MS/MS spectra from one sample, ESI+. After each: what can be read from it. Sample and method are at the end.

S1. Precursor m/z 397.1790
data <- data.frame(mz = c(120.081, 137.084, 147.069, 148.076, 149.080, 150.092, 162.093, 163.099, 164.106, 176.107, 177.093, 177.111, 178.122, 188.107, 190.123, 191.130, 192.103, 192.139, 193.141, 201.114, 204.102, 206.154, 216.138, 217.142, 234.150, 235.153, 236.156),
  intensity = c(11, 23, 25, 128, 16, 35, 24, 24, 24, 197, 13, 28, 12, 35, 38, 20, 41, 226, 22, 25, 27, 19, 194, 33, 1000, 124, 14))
Ion formula probably C19H29N2O5S+. It comes off at 2.0 min.
Peak formulas, by exact mass: m/z 234.150 C14H20NO2+; m/z 216.138 C14H18NO+; m/z 192.139 C12H18NO+; m/z 176.107 C11H14NO+; m/z 148.076 C9H10NO+

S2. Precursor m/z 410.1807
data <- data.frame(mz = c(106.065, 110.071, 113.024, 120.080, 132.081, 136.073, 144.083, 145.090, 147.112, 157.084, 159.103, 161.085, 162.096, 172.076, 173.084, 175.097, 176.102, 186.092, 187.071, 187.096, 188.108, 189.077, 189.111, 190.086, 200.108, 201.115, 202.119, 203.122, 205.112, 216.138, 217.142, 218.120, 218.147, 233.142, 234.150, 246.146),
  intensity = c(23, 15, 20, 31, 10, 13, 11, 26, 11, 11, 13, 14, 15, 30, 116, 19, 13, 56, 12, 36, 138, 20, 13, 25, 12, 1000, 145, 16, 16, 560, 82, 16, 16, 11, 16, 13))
Ion formula probably C20H28NO8+. A better scan would help confirm this. It comes off at 2.0 min.
Peak formulas, by exact mass: m/z 216.138 C14H18NO+; m/z 201.115 C13H15NO+•; m/z 188.108 C12H14NO+; m/z 186.092 C12H12NO+; m/z 173.084 C11H11NO+•

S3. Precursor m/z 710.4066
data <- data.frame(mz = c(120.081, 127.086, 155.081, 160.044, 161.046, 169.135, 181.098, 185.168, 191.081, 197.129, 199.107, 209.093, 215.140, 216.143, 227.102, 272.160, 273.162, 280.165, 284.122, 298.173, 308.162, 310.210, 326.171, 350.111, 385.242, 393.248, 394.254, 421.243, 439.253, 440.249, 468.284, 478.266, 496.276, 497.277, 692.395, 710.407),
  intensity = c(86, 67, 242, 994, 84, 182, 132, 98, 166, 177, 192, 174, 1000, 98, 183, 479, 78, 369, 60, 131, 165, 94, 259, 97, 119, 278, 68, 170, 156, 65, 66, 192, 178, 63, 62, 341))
[M+H]+ of C33H55N7O10; a weak lead is CC(C)CC(NC(=O)C(NC(=O)C1CCCN1C(=O)C(N)CCC(=O)O)C(C)C)C(=O)NCC(=O)N1CCCC1C(=O)NC(C(=O)O)C(C)C or something close to it. Likely class: Polypeptides. It comes off at 2.0 min.
Peak formulas, by exact mass: m/z 710.407 C33H56N7O10+ precursor; m/z 692.395 C33H54N7O9+ loss of H2O; m/z 496.276 C23H38N5O7+; m/z 280.165 C14H22N3O3+; m/z 215.140 C10H19N2O3+; m/z 209.093 C10H13N2O3+; m/z 199.107 C9H15N2O3+; m/z 197.129 C10H17N2O2+; m/z 191.081 C10H11N2O2+; m/z 181.098 C9H13N2O2+; m/z 155.081 C7H11N2O2+; m/z 127.086 C6H11N2O+; m/z 120.081 C8H10N+
Possible structures for C33H55N7O10 [M+H]+ (probability): CC(C)CC(NC(=O)C(NC(=O)C1CCCN1C(=O)C(N)CCC(=O)O)C(C)C)C(=O)NCC(=O)N1CCCC1C(=O)NC(C(=O)O)C(C)C: 0.63; something else: 0.37

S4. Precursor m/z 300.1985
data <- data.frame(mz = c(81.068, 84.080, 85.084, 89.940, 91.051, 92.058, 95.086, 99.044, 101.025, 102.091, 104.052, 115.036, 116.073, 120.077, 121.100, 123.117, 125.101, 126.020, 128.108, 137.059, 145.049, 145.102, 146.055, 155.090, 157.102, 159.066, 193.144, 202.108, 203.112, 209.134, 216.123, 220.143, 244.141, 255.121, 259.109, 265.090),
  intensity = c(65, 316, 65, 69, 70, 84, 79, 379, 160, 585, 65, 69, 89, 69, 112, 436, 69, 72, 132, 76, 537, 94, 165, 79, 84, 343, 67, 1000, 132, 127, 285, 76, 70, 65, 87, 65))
Probably not a sample metabolite as such: magnesium adduct ion, MgC12H31NO4Na+. It comes off at 2.0 min.

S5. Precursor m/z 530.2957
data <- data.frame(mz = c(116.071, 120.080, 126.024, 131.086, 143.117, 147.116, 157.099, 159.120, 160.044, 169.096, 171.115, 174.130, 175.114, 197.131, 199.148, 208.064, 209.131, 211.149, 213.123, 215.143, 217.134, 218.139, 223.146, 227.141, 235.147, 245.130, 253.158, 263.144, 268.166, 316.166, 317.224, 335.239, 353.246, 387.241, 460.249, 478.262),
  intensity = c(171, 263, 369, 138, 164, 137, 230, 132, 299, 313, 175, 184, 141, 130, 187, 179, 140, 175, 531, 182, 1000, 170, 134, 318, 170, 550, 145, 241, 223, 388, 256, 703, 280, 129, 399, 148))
[M+H]+ of C27H39N5O6; a weak lead is CC(NC(=O)C(N)C(C)C)C(=O)N1CCCC1C(=O)NC(Cc1ccccc1)C(=O)N1CCCC1C(=O)O or something close to it. It comes off at 2.0 min.
Peak formulas, by exact mass: m/z 478.262 C23H36N5O6+ loss of C4H4; m/z 460.249 C27H32N4O3+•; m/z 353.246 C24H33O2+; m/z 335.239 C24H31O+; m/z 317.224 C19H29N2O2+; m/z 316.166 C17H22N3O3+; m/z 268.166 C13H22N3O3+; m/z 263.144 C19H19O+; m/z 253.158 C18H21O+; m/z 245.130 C14H17N2O2+; m/z 235.147 C18H19+; m/z 223.146 C17H19+; m/z 217.134 C13H17N2O+; m/z 215.143 C15H19O+; m/z 213.123 C10H17N2O3+; m/z 211.149 C16H19+; m/z 209.131 C16H17+; m/z 199.148 C15H19+; m/z 169.096 C8H13N2O2+; m/z 147.116 C11H15+; m/z 143.117 C7H15N2O+; m/z 131.086 C10H11+; m/z 120.080 C8H10N+; m/z 116.071 C5H10NO2+
Possible structures for C27H39N5O6 [M+H]+ (probability): CC(NC(=O)C(N)C(C)C)C(=O)N1CCCC1C(=O)NC(Cc1ccccc1)C(=O)N1CCCC1C(=O)O: 0.54; something else: 0.46

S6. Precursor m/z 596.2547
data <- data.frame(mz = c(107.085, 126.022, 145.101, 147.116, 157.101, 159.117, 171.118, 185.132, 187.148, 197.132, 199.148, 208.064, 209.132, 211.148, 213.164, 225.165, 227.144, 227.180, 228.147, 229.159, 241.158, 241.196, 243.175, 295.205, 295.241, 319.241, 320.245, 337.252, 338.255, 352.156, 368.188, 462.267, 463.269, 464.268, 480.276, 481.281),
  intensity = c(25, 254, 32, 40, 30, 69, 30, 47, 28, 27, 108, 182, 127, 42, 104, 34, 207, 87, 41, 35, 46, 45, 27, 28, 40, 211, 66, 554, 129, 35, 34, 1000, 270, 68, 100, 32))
[M+H]+ of C26H45NO10S2; a weak lead is 3-Sulfocholyltaurine, CC(CCC(=O)NCCS(=O)(=O)O)C1CCC2C3C(O)CC4CC(OS(=O)(=O)O)CCC4(C)C3CC(O)C12C or something close to it. It comes off at 2.1 min.
Peak formulas, by exact mass: m/z 464.268 C22H42NO7S+; m/z 462.267 C22H40NO9+; m/z 337.252 C24H33O+; m/z 319.241 C24H31+; m/z 241.196 C18H25+; m/z 241.158 C17H21O+; m/z 227.180 C17H23+; m/z 227.144 C16H19O+; m/z 213.164 C16H21+; m/z 211.148 C16H19+; m/z 209.132 C16H17+; m/z 208.064 C7H14NO4S+; m/z 199.148 C15H19+; m/z 185.132 C14H17+; m/z 159.117 C12H15+; m/z 126.022 C2H8NO3S+
Possible structures for C26H45NO10S2 [M+H]+ (probability): 3-Sulfocholyltaurine, CC(CCC(=O)NCCS(=O)(=O)O)C1CCC2C3C(O)CC4CC(OS(=O)(=O)O)CCC4(C)C3CC(O)C12C: 0.40; CC(CCC(=O)NCCS(=O)(=O)O)C1CCC2C3C(OS(=O)(=O)O)CC4CC(O)CCC4(C)C3CC(O)C12C: 0.13; CC(CCC(=O)NCCS(=O)(=O)O)C1CCC2C3C(OS(=O)(=O)O)C(O)C4CC(O)CCC4(C)C3CCC12C: 0.06; something else: 0.41

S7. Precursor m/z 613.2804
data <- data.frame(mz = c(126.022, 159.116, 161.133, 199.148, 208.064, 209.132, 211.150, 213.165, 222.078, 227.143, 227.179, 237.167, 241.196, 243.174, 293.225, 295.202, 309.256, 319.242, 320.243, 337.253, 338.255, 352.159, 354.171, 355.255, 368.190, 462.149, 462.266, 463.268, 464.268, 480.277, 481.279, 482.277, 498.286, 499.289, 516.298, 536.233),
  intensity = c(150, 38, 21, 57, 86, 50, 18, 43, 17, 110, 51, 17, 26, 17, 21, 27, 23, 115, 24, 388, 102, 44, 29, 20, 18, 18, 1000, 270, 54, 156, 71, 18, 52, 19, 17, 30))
[M+NH4]+ of C26H45NO10S2; a weak lead is 3-Sulfocholyltaurine, CC(CCC(=O)NCCS(=O)(=O)O)C1CCC2C3C(O)CC4CC(OS(=O)(=O)O)CCC4(C)C3CC(O)C12C or something close to it. It comes off at 2.1 min.
Peak formulas, by exact mass: m/z 480.277 C22H42NO10+; m/z 227.179 C17H23+; m/z 227.143 C16H19O+; m/z 208.064 C7H14NO4S+; m/z 199.148 C15H19+; m/z 126.022 C2H8NO3S+
Possible structures for C26H45NO10S2 [M+NH4]+ (probability): 3-Sulfocholyltaurine, CC(CCC(=O)NCCS(=O)(=O)O)C1CCC2C3C(O)CC4CC(OS(=O)(=O)O)CCC4(C)C3CC(O)C12C: 0.28; CC(CCC(=O)NCCS(=O)(=O)O)C1CCC2C3C(OS(=O)(=O)O)CC4CC(O)CCC4(C)C3CC(O)C12C: 0.14; CC(CCC(=O)NCCS(=O)(=O)O)C1CCC2C3C(O)CC4CC(O)CCC4(C)C3CC(OS(=O)(=O)O)C12C (in silico): 0.03; something else: 0.55

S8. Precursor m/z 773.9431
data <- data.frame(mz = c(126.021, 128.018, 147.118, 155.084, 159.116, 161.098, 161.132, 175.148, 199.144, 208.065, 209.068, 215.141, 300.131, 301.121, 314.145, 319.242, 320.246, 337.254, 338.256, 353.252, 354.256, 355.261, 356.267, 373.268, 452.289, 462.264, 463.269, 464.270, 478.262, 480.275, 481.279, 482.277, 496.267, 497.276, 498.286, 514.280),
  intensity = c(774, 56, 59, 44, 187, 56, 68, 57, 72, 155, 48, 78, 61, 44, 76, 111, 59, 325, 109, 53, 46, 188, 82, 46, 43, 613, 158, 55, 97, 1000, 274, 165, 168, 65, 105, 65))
Small ions: 161.132 C12H17+, 159.116 C12H15+. It comes off at 2.2 min.

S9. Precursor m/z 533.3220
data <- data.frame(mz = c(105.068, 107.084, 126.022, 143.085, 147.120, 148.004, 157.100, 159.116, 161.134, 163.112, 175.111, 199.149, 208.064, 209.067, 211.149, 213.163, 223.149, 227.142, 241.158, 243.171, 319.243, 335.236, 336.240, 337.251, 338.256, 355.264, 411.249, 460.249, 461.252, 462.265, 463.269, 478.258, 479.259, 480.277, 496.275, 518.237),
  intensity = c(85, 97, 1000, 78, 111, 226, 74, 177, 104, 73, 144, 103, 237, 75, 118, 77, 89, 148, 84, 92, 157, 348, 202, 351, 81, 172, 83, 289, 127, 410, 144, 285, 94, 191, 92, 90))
Ion formula probably C26H49N2O7S+. Likely class: Steroids and steroid derivatives. It comes off at 2.2 min.
Peak formulas, by exact mass: m/z 480.277 C26H42NO5S+ loss of 2 H2O + NH3; m/z 462.265 C26H40NO4S+ loss of H9NO3; m/z 460.249 C23H40O7S+•; m/z 411.249 C21H35N2O6+; m/z 355.264 C24H35O2+; m/z 336.240 C19H32N2O3+•; m/z 243.171 C12H23N2O3+; m/z 241.158 C17H21O+; m/z 227.142 C16H19O+; m/z 223.149 C17H19+; m/z 213.163 C16H21+; m/z 211.149 C16H19+; m/z 208.064 C7H14NO4S+; m/z 199.149 C15H19+; m/z 175.111 C12H15O+; m/z 163.112 C11H15O+; m/z 159.116 C12H15+; m/z 157.100 C12H13+; m/z 147.120 C8H19S+; m/z 143.085 C11H11+; m/z 126.022 C2H8NO3S+
Possible structures for C26H45NO7S [M+NH4]+ (probability): taurohyocholic acid, CC(CCC(=O)NCCS(=O)(=O)O)C1CCC2C3C(O)C(O)C4CC(O)CCC4(C)C3CCC12C: 0.07; CC(CCC(=O)NCCS(=O)(=O)O)C1CCC2C3(O)CCC4CC(O)CCC4(C)C3CC(O)C12C: 0.05; something else: 0.88

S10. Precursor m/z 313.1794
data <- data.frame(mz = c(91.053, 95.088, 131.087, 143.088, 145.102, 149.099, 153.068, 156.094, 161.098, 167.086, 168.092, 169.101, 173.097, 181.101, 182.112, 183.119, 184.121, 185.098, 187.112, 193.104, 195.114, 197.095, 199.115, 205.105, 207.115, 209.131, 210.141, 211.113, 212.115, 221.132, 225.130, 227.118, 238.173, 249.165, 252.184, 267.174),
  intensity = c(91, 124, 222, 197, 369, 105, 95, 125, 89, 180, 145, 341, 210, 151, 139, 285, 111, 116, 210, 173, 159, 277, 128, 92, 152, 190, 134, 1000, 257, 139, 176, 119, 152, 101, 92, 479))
Composition C20H25O3+; not identified further. A better scan would help confirm this. It comes off at 2.3 min.

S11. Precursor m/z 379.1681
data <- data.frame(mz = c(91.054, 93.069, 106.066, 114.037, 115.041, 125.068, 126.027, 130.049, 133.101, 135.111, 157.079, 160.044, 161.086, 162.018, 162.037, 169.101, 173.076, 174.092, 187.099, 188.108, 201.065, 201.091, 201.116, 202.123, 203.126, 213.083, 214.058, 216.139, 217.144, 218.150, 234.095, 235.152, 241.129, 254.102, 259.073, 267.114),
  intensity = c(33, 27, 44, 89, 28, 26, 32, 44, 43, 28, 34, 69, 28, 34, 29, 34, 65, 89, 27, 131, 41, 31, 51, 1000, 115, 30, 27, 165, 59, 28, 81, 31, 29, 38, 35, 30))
C19H27N2O4S+; most likely C19H26N2O4S as [M+H]+. No structure assigned. A better scan would help confirm this. It comes off at 2.3 min.
Peak formulas, by exact mass: m/z 234.095 C13H16NOS+; m/z 216.139 C14H18NO+; m/z 202.123 C13H16NO+; m/z 201.065 C11H9N2O2+; m/z 174.092 C11H12NO+; m/z 133.101 C10H13+; m/z 130.049 C5H8NO3+; m/z 114.037 C5H8NS+; m/z 106.066 C7H8N+

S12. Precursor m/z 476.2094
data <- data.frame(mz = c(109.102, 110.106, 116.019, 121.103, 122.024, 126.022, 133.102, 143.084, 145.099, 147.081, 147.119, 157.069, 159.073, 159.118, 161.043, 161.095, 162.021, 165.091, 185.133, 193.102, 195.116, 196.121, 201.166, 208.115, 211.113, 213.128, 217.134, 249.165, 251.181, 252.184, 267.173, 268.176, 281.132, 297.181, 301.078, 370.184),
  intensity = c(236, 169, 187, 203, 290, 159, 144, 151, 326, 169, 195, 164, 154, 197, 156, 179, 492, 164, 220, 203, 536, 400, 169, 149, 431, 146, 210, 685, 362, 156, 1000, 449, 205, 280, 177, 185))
Ion formula probably C20H31N5NaO7+. This spectrum alone may not be enough to confirm it. It comes off at 2.3 min.
Peak formulas, by exact mass: m/z 217.134 C13H17N2O+; m/z 213.128 C15H17O+; m/z 195.116 C15H15+; m/z 193.102 C15H13+; m/z 185.133 C14H17+; m/z 165.091 C10H13O2+; m/z 161.095 C11H13O+; m/z 161.043 C5H6N4NaO+; m/z 159.073 C4H12N2NaO3+; m/z 147.081 C10H11O+; m/z 133.102 C10H13+; m/z 122.024 C6H4NO2+; m/z 109.102 C8H13+

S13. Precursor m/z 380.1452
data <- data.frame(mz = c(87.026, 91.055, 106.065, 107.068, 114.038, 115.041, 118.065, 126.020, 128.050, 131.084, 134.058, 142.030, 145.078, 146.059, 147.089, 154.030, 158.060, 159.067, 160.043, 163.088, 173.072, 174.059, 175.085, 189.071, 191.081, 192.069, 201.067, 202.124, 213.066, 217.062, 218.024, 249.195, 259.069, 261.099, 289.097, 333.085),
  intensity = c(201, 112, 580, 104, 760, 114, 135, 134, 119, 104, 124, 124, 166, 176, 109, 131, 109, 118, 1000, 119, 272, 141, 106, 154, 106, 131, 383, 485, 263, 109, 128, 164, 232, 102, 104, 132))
Small ions: 128.050 C9H6N+, 118.065 C8H8N+, 106.065 C7H8N+, 91.055 C7H7+. It comes off at 2.3 min.

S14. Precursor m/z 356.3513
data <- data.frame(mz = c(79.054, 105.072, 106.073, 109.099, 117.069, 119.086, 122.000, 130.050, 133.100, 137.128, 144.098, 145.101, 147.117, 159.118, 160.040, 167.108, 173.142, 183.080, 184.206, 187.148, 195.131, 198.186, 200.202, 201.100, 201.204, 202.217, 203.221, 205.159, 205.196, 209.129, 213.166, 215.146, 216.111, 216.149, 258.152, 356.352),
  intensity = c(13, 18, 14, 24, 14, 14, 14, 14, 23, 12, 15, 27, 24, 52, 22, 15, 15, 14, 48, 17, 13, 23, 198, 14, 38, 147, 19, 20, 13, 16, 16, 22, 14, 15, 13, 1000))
Ion formula probably C22H46NO2+. It comes off at 2.4 min.
Peak formulas, by exact mass: m/z 356.352 C22H46NO2+ precursor; m/z 202.217 C12H28NO+; m/z 200.202 C12H26NO+; m/z 184.206 C12H26N+; m/z 147.117 C11H15+; m/z 133.100 C10H13+; m/z 119.086 C9H11+; m/z 79.054 C6H7+

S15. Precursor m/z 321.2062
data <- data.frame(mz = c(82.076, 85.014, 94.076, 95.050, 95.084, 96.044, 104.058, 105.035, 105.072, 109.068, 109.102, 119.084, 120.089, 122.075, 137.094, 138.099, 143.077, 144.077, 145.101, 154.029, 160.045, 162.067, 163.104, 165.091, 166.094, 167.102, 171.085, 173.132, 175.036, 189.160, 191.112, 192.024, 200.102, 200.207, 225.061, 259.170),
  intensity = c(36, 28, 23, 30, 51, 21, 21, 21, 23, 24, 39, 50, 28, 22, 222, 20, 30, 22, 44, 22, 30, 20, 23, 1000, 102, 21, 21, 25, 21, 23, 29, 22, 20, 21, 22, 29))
[M+H]+ of C19H28O4; best candidate, uncertain: 5'-Carboxy-alpha-chromanol, Cc1c(C)c2c(c(C)c1O)CCC(C)(CCCC(C)C(=O)O)O2. A better scan would help confirm this. It comes off at 2.4 min.
Peak formulas, by exact mass: m/z 165.091 C10H13O2+; m/z 145.101 C11H13+; m/z 119.084 C9H11+
Possible structures for C19H28O4 [M+H]+ (probability): 5'-Carboxy-alpha-chromanol, Cc1c(C)c2c(c(C)c1O)CCC(C)(CCCC(C)C(=O)O)O2: 0.62; Cc1c(C)c2c(c(C)c1O)CCC(C)(CCC(=O)OC(C)C)O2: 0.06; something else: 0.32

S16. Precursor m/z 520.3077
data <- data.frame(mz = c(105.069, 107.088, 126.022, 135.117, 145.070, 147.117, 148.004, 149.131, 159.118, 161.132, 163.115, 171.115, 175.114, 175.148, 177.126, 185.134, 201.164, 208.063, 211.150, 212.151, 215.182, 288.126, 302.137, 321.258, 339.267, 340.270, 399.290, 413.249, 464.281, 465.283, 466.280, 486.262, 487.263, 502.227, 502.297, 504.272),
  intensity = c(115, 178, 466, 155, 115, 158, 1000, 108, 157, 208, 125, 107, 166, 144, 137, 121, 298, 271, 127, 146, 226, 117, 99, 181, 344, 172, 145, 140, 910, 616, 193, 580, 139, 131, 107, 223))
Neutral losses: H2O to 502.297. Small ions: 161.132 C12H17+, 147.117 C11H15+, 135.117 C10H15+. It comes off at 2.4 min.

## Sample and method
Organism or sample type: Mus musculus
Mass spectrometer: impact
Material: feces
Genotype: ApoE knockout
Title: ApoE-Knockout Mice Hypoxia Antibiotics
